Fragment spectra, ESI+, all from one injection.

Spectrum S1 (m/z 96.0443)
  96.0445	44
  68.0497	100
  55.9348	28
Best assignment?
Ion C5H6NO+, likely [M+H]+ of C5H5NO; structure open. Estimated probability 0.89.
Chance of each structure for C5H5NO [M+H]+: 1H-Pyrrole-2-carbaldehyde, O=Cc1ccc[nH]1, p=0.14; none of these, p=0.86
Annotated peaks: m/z 68.0497 C4H6N+ (CO lost); m/z 96.0445 C5H6NO+ precursor

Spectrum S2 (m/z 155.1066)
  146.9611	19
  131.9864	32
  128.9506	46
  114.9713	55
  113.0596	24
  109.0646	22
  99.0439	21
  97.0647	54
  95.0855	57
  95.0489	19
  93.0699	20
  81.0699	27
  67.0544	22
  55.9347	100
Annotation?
Ion C9H15O2+, likely [M+H]+ of C9H14O2; structure open. Estimated probability 0.85.
Annotated peaks: m/z 67.0544 C5H7+ (C4H8O2 lost); m/z 81.0699 C6H9+ (C3H6O2 lost); m/z 93.0699 C7H9+ (C2H6O2 lost); m/z 95.0489 C6H7O+ (C3H8O lost); m/z 95.0855 C7H11+ (C2H4O2 lost); m/z 97.0647 C6H9O+ (C3H6O lost); m/z 99.0439 C5H7O2+ (C4H8 lost); m/z 109.0646 C7H9O+ (C2H6O lost); m/z 113.0596 C6H9O2+ (C3H6 lost)

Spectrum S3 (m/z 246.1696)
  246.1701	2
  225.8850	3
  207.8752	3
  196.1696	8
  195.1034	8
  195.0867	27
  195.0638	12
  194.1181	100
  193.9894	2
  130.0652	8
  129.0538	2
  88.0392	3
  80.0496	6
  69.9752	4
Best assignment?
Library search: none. Tentative formulas, best first: C12H24NO4+ 0.34.

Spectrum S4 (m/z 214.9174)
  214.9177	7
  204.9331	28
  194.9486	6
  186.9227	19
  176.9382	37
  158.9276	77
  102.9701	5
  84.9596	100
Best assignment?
Likely inorganic or metal-containing ion. Estimated probability 0.80.

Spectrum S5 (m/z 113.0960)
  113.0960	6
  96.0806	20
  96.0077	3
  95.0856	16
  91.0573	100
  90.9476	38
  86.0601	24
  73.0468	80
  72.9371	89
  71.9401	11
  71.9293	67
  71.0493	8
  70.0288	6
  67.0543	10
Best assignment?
Ion formula probably C7H13O+. Much of the strong signal is not assigned to this ion.

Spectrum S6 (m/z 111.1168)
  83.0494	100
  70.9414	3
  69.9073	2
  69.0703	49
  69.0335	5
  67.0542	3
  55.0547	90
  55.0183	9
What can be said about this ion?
Ion formula C8H15+; adduct and structure open. Estimated probability 0.98.
Annotated peaks: m/z 55.0547 C4H7+ (C4H8 lost); m/z 69.0703 C5H9+ (C3H6 lost)

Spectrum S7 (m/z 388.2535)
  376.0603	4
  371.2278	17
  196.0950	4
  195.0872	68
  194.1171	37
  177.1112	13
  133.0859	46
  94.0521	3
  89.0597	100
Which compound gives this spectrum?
Ion formula probably C16H38NO9+. Estimated probability 0.72.
Annotated peaks: m/z 89.0597 C4H9O2+; m/z 133.0859 C6H13O3+; m/z 177.1112 C8H17O4+; m/z 194.1171 C11H16NO2+ (C5H22O7 lost); m/z 195.0872 C7H15O6+ (C9H23NO3 lost); m/z 371.2278 C16H35O9+ (NH3 lost)

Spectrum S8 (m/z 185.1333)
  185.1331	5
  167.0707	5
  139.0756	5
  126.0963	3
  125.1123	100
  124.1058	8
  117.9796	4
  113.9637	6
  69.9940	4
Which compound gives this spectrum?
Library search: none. No confident formula. Neutral losses: C2H4O2 to 125.1123.

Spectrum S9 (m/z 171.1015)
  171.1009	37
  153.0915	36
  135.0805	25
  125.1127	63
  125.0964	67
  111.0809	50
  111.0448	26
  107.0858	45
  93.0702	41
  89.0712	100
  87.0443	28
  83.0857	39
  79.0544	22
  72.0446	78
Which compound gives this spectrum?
Ion C9H15O3+, likely [M+H]+ of C9H14O3; structure open. Estimated probability 0.79.
Annotated peaks: m/z 79.0544 C6H7+ (C3H8O3 lost); m/z 83.0857 C6H11+ (C3H4O3 lost); m/z 87.0443 C4H7O2+ (C5H8O lost); m/z 93.0702 C7H9+ (C2H6O3 lost); m/z 107.0858 C8H11+ (CH2O2 + H2O lost); m/z 111.0448 C6H7O2+ (C3H8O lost); m/z 111.0809 C7H11O+ (C2H4O2 lost); m/z 125.0964 C8H13O+ (CH2O2 lost); m/z 135.0805 C9H11O+ (2 H2O lost); m/z 153.0915 C9H13O2+ (H2O lost); m/z 171.1009 C9H15O3+ precursor

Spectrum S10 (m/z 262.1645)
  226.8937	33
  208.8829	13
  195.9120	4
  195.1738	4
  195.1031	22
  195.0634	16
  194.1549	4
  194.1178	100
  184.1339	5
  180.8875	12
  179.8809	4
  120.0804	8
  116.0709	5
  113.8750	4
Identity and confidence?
Ion formula probably C12H24NO5+. This spectrum alone may not be enough to confirm it. Estimated probability 0.68.
Annotated peaks: m/z 184.1339 C10H18NO2+ (C2H6O3 lost); m/z 194.1178 C11H16NO2+ (CH8O3 lost)

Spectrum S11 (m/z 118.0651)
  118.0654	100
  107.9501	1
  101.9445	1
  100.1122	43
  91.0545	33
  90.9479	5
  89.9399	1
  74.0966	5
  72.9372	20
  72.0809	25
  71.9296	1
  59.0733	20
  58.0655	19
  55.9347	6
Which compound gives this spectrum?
Ion formula C8H8N+; adduct and structure open.

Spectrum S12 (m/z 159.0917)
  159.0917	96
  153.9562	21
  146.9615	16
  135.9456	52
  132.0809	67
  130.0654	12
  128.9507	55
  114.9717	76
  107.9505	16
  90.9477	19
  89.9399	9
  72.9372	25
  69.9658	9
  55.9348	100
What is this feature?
Ion formula probably C10H11N2+. This spectrum alone may not be enough to confirm it. Much of the strong signal is not assigned to this ion.

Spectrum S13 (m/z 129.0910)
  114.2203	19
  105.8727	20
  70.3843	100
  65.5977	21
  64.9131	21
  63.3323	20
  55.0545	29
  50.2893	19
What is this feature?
Ion C7H13O2+, likely [M+H]+ of C7H12O2; structure open. Much of the strong signal is not assigned to this ion.

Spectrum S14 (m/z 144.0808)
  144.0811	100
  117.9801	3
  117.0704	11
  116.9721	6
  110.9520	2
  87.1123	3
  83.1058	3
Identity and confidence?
Ion formula probably C10H10N+.

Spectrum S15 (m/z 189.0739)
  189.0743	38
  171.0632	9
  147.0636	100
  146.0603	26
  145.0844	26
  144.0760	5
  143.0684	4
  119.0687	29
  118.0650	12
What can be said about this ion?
Likely siloxane background ion. Estimated probability 0.95.

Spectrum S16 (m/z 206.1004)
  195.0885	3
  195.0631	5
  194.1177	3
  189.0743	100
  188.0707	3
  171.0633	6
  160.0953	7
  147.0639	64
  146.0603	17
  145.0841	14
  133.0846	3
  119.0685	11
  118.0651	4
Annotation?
Probably not a sample metabolite as such: magnesium adduct ion, MgC8H17NO2Na+. Estimated probability 0.74.

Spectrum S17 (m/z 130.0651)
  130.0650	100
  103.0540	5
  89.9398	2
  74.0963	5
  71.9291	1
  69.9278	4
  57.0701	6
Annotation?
Ion formula probably C9H8N+.

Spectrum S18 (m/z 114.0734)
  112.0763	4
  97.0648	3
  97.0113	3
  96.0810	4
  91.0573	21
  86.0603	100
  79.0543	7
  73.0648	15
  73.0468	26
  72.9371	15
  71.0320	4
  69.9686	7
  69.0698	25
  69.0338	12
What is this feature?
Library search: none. No confident formula.

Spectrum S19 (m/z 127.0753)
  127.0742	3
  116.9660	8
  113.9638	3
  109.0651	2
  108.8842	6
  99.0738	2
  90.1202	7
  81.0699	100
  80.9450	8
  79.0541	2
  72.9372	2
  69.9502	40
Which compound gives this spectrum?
Ion formula probably C7H11O2+. This spectrum alone may not be enough to confirm it. Estimated probability 0.80.
Chance of each structure for C7H10O2 [M+H]+: CC1CC(C)C(=O)C1=O, p=0.22; 1-Cyclohexene-1-carboxylic acid, O=C(O)C1=CCCCC1, p=0.08; 3,4-Dimethyl-1,2-cyclopentanedione, CC1CC(=O)C(=O)C1C, p=0.04; 3-Methyl-1,2-cyclohexanedione, CC1CCCC(=O)C1=O, p=0.03; none of these, p=0.63
Annotated peaks: m/z 81.0699 C6H9+ (CH2O2 lost); m/z 127.0742 C7H11O2+ precursor

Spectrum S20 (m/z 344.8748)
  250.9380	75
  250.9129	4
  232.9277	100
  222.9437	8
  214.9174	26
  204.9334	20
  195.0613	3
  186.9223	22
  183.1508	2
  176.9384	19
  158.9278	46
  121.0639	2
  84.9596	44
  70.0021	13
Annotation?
Likely inorganic or metal-containing ion. Estimated probability 0.80.

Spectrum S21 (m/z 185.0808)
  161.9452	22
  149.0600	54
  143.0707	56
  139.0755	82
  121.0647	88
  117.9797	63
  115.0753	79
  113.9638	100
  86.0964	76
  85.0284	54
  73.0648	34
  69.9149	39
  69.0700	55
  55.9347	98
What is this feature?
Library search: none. No confident formula. Neutral losses: 2 H2O to 149.0600, C2H2O to 143.0707, CH2O2 to 139.0755, CH2O2 + H2O to 121.0647. Fragments with one fitting formula: 143.0707 C7H11O3+, 121.0647 C8H9O+, 115.0753 C6H11O2+, 85.0284 C4H5O2+, 73.0648 C4H9O+, 69.0700 C5H9+.

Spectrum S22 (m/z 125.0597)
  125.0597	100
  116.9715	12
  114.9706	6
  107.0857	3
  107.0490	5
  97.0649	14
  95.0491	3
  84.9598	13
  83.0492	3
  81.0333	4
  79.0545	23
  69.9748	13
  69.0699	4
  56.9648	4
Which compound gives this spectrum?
Ion formula C7H9O2+; adduct and structure open.

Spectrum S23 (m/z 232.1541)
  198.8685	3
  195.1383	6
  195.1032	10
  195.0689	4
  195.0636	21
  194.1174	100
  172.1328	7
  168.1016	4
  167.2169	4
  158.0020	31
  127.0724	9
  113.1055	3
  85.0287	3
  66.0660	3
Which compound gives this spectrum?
Ion formula probably C11H22NO4+.

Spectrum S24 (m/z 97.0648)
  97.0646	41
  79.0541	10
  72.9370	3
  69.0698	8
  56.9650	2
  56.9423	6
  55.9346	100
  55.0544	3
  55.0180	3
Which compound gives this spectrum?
Ion C6H9O+, likely [M+H]+ of C6H8O; structure open. Much of the strong signal is not assigned to this ion.

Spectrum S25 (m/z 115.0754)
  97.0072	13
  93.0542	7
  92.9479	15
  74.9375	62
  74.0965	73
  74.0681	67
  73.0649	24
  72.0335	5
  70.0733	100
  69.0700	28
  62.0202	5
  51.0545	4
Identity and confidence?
Ion formula probably C6H11O2+. Much of the strong signal is not assigned to this ion.

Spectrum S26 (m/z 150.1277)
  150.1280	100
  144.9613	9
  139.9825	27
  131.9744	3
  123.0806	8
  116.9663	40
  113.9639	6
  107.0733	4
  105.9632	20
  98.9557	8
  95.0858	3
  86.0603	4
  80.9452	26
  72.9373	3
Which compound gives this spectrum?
Ion formula probably C10H16N+. Much of the strong signal is not assigned to this ion.

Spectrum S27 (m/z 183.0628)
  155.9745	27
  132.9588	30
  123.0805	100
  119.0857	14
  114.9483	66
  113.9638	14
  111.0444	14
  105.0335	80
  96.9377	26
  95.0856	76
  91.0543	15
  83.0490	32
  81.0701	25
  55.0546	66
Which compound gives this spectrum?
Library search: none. No confident formula. Fragments with one fitting formula: 111.0444 C6H7O2+, 83.0490 C5H7O+, 81.0701 C6H9+, 55.0546 C4H7+.

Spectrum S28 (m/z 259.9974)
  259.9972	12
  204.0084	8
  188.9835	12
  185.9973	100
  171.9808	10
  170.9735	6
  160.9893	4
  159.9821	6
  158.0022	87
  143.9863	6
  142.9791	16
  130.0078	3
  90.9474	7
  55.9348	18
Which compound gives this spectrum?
Probably not a sample metabolite as such: iron adduct ion, FeC8H12O6+. Estimated probability 0.92.

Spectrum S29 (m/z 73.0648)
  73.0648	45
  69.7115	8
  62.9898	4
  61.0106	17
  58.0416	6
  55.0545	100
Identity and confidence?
Ion C4H9O+, likely [M+H]+ of C4H8O; structure open. Estimated probability 0.94.
Chance of each structure for C4H8O [M+H]+: Butanone, CCC(C)=O, p=0.47; 2-methylpropanal, CC(C)C=O, p=0.11; none of these, p=0.42
Annotated peaks: m/z 55.0545 C4H7+ (H2O lost); m/z 73.0648 C4H9O+ precursor
